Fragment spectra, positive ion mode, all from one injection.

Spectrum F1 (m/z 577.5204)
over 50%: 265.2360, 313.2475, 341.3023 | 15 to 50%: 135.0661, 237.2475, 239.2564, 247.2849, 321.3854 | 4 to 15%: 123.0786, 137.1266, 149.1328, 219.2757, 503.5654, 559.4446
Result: Tentative composition C37H69O4+. Much of the strong signal is not assigned to this ion. Retention 23.6 min.

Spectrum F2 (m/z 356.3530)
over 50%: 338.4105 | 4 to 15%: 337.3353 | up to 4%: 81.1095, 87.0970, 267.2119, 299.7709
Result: Composition C22H46NO2+; not identified further. Much of the strong signal is not assigned to this ion. Retention 23.8 min.

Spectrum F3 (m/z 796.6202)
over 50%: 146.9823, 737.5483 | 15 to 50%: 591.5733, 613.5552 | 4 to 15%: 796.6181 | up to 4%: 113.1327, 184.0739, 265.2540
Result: Tentative composition C44H88NNaO7P+. Likely class: Glycerophospholipids. (p = 0.80). Retention 23.2 min.
Peak assignments: m/z 796.6181 precursor; m/z 737.5483 C41H79NaO7P+; m/z 591.5733 C39H75O3+; m/z 146.9823 C2H5NaO4P+

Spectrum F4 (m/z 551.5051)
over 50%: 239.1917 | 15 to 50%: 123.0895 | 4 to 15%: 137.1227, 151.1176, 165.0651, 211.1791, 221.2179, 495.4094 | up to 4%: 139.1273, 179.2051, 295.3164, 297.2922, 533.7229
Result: Composition C35H67O4+; not identified further. A better scan would help confirm this. Much of the strong signal is not assigned to this ion. Retention 23.4 min.

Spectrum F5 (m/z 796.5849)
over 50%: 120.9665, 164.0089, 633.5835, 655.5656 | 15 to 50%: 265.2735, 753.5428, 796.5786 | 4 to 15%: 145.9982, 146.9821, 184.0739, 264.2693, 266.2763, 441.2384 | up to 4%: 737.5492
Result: Tentative composition C43H84NNaO8P+. Likely class: Glycerophospholipids. (p = 0.71). Retention 23.6 min.
Peak assignments: m/z 796.5786 precursor; m/z 753.5428 C41H79NaO8P+; m/z 655.5656 C41H76NaO4+; m/z 633.5835 C41H77O4+; m/z 441.2384 C21H39NaO6P+; m/z 264.2693 C18H34N+; m/z 164.0089 C2H8NNaO4P+; m/z 146.9821 C2H5NaO4P+; m/z 145.9982 C2H6NNaO3P+

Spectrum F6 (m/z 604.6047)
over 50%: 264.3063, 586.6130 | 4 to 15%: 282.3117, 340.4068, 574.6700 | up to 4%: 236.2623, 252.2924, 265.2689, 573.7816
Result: Tentative composition C40H78NO2+. A better scan would help confirm this. Much of the strong signal is not assigned to this ion. Retention 23.7 min.

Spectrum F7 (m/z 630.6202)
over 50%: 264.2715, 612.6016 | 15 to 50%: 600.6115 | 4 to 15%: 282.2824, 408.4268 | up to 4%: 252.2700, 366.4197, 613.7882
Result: Composition C42H80NO2+; not identified further. A better scan would help confirm this. Retention 23.7 min.

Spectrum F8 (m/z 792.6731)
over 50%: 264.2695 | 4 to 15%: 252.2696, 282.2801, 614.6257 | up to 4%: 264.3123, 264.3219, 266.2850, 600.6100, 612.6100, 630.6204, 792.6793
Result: Likely the lipid HexCer 42:2;O2 (C48H91NO8, [M+H-H2O]+). (p = 0.82). Retention 23.6 min.
Peak assignments: m/z 792.6793 precursor; m/z 614.6257 C42H80NO+; m/z 282.2801 C18H36NO+; m/z 264.2695 C18H34N+; m/z 252.2696 C17H34N+

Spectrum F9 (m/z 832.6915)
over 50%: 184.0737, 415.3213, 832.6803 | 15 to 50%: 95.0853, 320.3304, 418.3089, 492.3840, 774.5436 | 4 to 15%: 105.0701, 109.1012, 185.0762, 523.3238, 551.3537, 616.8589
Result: Low-mass fragments fit 109.1012 C8H13+, 105.0701 C8H9+, 95.0853 C7H11+. Retention 23.1 min.

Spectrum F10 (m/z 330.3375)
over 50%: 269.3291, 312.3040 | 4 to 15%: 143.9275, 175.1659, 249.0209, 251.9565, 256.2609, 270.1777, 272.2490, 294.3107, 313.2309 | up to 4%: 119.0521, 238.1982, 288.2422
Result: Tentative composition C20H44NO2+. A better scan would help confirm this. Retention 23.6 min.

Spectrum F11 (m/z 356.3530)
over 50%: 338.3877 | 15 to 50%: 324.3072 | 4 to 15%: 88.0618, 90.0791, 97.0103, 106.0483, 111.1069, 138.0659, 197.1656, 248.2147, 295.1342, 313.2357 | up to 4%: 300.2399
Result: Composition C22H46NO2+; not identified further. Much of the strong signal is not assigned to this ion. Retention 23.5 min.

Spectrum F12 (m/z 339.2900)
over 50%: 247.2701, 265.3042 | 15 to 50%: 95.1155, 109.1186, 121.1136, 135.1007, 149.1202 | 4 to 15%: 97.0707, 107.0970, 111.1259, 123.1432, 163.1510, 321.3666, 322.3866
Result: Composition C21H39O3+; not identified further. A better scan would help confirm this. Much of the strong signal is not assigned to this ion. Retention 23.5 min.

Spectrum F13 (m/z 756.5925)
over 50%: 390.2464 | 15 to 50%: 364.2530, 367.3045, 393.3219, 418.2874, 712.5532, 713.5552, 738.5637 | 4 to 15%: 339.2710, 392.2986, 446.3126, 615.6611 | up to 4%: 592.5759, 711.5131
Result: Composition C43H83NO7P+; not identified further. A better scan would help confirm this. Retention 23.3 min.

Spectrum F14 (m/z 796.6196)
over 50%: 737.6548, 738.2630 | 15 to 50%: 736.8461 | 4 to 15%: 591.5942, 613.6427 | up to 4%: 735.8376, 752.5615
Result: Tentative composition C44H88NNaO7P+. A better scan would help confirm this. Retention 23.0 min.

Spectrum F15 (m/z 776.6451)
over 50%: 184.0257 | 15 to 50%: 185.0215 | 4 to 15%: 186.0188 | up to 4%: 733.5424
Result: Tentative composition C44H89NO7P+. What was isolated is the M+2 isotope of that ion. Retention 23.1 min.

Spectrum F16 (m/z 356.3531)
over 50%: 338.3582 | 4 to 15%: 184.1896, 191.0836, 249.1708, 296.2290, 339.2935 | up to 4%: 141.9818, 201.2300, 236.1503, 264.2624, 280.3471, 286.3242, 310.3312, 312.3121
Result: Composition C22H46NO2+; not identified further. Much of the strong signal is not assigned to this ion. Retention 23.3 min.

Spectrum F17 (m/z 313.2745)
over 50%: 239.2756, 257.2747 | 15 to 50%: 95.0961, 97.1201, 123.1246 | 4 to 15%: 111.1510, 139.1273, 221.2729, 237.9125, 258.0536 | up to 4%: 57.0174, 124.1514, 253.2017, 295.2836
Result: Composition C19H37O3+; not identified further. A better scan would help confirm this. Much of the strong signal is not assigned to this ion. Retention 23.6 min.

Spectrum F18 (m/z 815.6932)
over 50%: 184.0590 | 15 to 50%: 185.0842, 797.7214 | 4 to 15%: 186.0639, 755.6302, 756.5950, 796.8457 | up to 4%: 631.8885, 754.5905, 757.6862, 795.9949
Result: Tentative composition C47H94N2O6P+. What was isolated is the M+2 isotope of that ion. Retention 23.4 min.

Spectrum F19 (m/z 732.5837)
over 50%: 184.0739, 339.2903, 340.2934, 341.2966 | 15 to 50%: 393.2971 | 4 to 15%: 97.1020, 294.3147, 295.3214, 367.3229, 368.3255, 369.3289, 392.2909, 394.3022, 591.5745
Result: Tentative composition C41H81NO7P+. Likely class: Glycerophospholipids. What was isolated is the M+2 isotope of that ion. (p = 0.89). Retention 23.2 min.

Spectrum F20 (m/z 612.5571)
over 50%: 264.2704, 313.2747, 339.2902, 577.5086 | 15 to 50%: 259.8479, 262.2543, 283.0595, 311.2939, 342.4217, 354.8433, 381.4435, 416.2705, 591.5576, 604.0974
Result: Composition C37H74NO5+; not identified further. Retention 23.4 min.

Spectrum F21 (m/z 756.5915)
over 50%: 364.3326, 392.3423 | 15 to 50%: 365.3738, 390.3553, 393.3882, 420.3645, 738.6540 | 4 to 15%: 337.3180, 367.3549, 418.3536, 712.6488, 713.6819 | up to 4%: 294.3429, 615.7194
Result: Tentative composition C43H83NO7P+. A better scan would help confirm this. Retention 23.4 min.

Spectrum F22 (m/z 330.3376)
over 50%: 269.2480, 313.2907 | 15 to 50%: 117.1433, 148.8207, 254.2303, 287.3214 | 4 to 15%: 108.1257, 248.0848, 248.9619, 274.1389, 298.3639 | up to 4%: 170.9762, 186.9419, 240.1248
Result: Tentative composition C20H44NO2+. Much of the strong signal is not assigned to this ion. Retention 23.8 min.

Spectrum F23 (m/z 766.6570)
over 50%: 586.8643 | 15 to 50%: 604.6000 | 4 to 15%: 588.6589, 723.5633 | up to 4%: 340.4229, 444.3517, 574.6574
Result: Composition C46H88NO7+; not identified further. A better scan would help confirm this. Much of the strong signal is not assigned to this ion. Retention 23.7 min.

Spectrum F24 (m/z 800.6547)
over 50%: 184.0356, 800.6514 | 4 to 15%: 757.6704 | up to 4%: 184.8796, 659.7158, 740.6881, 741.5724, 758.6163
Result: Tentative composition C46H91NO7P+. A better scan would help confirm this. Retention 23.3 min.

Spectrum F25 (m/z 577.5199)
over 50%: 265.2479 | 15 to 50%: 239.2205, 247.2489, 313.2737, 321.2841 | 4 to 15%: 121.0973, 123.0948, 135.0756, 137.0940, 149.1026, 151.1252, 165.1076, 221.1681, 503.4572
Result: Tentative composition C37H69O4+. Much of the strong signal is not assigned to this ion. Retention 23.4 min.

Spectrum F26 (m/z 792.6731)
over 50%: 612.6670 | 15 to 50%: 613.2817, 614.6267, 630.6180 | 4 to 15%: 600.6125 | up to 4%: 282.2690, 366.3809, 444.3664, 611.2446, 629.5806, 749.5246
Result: Tentative composition C48H90NO7+. Retention 23.6 min.

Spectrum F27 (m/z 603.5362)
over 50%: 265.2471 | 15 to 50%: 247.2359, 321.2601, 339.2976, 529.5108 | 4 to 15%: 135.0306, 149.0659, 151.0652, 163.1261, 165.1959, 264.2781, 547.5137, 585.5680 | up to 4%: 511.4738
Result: Tentative composition C39H71O4+. Much of the strong signal is not assigned to this ion. Retention 23.5 min.

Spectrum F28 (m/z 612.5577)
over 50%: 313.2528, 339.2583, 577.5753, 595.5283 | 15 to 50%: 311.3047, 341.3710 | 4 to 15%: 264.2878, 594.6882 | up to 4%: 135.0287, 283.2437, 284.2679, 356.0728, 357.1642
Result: Tentative composition C37H74NO5+. Much of the strong signal is not assigned to this ion. Retention 23.6 min.

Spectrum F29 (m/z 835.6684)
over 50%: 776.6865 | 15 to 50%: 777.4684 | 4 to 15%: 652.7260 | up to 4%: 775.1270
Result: Tentative composition C47H93N2NaO6P+. A better scan would help confirm this. Retention 23.4 min.

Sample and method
Source: Homo sapiens
Instrument: LTQ Orbitrap Velos
Sample metadata: treatment: viral protein NSP5 C145A mutant plasmid; material: cells; strain: HEK293T; time: 48 h
Study: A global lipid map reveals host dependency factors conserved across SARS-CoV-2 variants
